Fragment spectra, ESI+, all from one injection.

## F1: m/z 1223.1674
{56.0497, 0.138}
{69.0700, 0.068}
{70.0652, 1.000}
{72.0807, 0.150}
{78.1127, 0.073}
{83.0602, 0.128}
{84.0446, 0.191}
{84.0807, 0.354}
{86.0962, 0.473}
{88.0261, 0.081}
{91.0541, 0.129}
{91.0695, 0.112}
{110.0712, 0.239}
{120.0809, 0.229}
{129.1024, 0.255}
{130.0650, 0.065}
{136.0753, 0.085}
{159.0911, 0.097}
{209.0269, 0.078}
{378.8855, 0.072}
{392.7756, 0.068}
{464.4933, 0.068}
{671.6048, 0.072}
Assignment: By mass alone: 129.1024 C6H13N2O+, 120.0809 C8H10N+, 110.0712 C5H8N3+, 86.0962 C5H12N+, 84.0807 C5H10N+, 84.0446 C4H6NO+, 72.0807 C4H10N+, 70.0652 C4H8N+. Possible markers: 120.0809 (phenylalanine immonium), 110.0712 (histidine immonium), 86.0962 (leucine or isoleucine immonium). Eluted at 303 s.

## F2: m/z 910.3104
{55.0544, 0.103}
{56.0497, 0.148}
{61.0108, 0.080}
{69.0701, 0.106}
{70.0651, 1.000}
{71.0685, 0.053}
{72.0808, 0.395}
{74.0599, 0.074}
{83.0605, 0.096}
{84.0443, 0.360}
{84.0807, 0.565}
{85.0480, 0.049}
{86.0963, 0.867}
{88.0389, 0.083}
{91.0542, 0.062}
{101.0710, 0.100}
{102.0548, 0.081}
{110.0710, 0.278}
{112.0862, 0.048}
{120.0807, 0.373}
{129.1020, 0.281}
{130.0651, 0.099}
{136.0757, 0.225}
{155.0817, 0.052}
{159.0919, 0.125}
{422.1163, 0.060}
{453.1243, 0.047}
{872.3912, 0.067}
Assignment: By mass alone: 129.1020 C6H13N2O+, 120.0807 C8H10N+, 110.0710 C5H8N3+, 86.0963 C5H12N+, 84.0807 C5H10N+, 84.0443 C4H6NO+, 72.0808 C4H10N+, 70.0651 C4H8N+. Possible markers: 120.0807 (phenylalanine immonium), 110.0710 (histidine immonium), 86.0963 (leucine or isoleucine immonium). Eluted at 303 s.

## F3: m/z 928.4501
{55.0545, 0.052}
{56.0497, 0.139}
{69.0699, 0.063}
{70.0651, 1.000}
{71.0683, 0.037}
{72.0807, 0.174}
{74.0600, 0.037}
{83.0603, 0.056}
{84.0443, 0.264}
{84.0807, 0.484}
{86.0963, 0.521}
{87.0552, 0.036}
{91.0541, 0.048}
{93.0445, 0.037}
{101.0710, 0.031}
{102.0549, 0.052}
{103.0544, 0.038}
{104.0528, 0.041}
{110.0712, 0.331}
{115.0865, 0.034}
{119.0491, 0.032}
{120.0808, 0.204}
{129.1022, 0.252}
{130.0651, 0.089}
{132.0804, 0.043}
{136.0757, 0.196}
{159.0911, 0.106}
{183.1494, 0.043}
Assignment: By mass alone: 136.0757 C8H10NO+, 129.1022 C6H13N2O+, 120.0808 C8H10N+, 110.0712 C5H8N3+, 86.0963 C5H12N+, 84.0807 C5H10N+, 84.0443 C4H6NO+, 70.0651 C4H8N+. Possible markers: 136.0757 (tyrosine immonium), 120.0808 (phenylalanine immonium), 110.0712 (histidine immonium). Eluted at 304 s.

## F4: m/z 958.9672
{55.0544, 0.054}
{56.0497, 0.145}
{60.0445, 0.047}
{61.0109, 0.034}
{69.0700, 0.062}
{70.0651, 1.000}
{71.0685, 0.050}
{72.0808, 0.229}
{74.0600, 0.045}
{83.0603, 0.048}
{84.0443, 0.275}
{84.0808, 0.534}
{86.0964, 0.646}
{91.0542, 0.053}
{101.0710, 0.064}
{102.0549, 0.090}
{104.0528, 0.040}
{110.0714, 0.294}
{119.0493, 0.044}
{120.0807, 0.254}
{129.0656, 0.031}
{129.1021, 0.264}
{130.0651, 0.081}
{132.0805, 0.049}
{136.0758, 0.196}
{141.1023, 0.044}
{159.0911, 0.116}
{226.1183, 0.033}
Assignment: By mass alone: 129.1021 C6H13N2O+, 120.0807 C8H10N+, 110.0714 C5H8N3+, 86.0964 C5H12N+, 84.0808 C5H10N+, 84.0443 C4H6NO+, 72.0808 C4H10N+, 70.0651 C4H8N+. Possible markers: 120.0807 (phenylalanine immonium), 110.0714 (histidine immonium), 86.0964 (leucine or isoleucine immonium). Eluted at 304 s.

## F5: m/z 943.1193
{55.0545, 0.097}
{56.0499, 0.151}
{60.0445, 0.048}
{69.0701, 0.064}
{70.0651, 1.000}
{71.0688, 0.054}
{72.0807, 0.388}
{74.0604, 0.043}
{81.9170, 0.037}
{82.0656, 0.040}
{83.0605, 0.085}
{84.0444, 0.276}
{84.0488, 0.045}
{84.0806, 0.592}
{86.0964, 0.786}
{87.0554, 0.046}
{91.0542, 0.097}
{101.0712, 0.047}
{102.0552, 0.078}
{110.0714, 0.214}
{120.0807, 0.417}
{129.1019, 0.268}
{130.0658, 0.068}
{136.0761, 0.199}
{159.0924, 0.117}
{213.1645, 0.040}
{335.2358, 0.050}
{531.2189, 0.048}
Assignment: By mass alone: 129.1019 C6H13N2O+, 120.0807 C8H10N+, 110.0714 C5H8N3+, 86.0964 C5H12N+, 84.0806 C5H10N+, 84.0444 C4H6NO+, 72.0807 C4H10N+, 70.0651 C4H8N+. Possible markers: 120.0807 (phenylalanine immonium), 110.0714 (histidine immonium), 86.0964 (leucine or isoleucine immonium). Eluted at 307 s.

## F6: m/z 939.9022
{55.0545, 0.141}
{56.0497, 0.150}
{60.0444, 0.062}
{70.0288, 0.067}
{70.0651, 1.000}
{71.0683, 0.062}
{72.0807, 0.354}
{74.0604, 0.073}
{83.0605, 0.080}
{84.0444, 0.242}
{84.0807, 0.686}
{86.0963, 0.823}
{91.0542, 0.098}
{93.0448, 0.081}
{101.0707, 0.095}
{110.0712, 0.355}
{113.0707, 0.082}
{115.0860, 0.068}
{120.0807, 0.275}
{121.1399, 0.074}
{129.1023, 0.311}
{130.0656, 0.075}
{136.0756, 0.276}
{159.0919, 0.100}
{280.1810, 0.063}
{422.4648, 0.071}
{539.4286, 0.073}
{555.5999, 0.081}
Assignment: By mass alone: 136.0756 C8H10NO+, 129.1023 C6H13N2O+, 120.0807 C8H10N+, 110.0712 C5H8N3+, 86.0963 C5H12N+, 84.0807 C5H10N+, 72.0807 C4H10N+, 70.0651 C4H8N+. Possible markers: 136.0756 (tyrosine immonium), 120.0807 (phenylalanine immonium), 110.0712 (histidine immonium). Eluted at 308 s.

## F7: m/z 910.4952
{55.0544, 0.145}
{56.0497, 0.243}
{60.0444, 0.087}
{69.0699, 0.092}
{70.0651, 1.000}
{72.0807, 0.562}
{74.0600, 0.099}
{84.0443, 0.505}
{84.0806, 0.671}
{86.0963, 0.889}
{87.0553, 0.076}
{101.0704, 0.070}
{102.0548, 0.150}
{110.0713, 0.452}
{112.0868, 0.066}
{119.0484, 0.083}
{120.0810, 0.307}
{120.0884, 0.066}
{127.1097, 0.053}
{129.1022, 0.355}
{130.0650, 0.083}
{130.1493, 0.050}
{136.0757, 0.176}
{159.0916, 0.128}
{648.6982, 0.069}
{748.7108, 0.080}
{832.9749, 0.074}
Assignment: By mass alone: 129.1022 C6H13N2O+, 120.0810 C8H10N+, 110.0713 C5H8N3+, 86.0963 C5H12N+, 84.0806 C5H10N+, 84.0443 C4H6NO+, 72.0807 C4H10N+, 70.0651 C4H8N+. Possible markers: 120.0810 (phenylalanine immonium), 110.0713 (histidine immonium), 86.0963 (leucine or isoleucine immonium). Eluted at 309 s.

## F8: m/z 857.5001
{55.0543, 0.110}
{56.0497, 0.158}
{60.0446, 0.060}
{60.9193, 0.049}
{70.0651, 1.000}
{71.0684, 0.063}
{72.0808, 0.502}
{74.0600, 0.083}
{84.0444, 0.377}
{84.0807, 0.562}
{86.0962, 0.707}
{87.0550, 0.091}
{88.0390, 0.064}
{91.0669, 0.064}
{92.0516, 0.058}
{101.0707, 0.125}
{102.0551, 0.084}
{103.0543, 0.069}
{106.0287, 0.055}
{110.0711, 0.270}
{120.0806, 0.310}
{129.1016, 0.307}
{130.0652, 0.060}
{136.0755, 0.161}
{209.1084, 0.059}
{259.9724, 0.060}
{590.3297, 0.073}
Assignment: By mass alone: 136.0755 C8H10NO+, 120.0806 C8H10N+, 110.0711 C5H8N3+, 86.0962 C5H12N+, 84.0807 C5H10N+, 84.0444 C4H6NO+, 72.0808 C4H10N+, 70.0651 C4H8N+. Possible markers: 136.0755 (tyrosine immonium), 120.0806 (phenylalanine immonium), 110.0711 (histidine immonium). Eluted at 309 s.

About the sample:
Sample origin: Mus musculus
MS platform: Q Exactive
This injection: extract: 70% methanol; material: cecum; genotype: wild type
Title: BAAT knockout mouse metabolome
Accession: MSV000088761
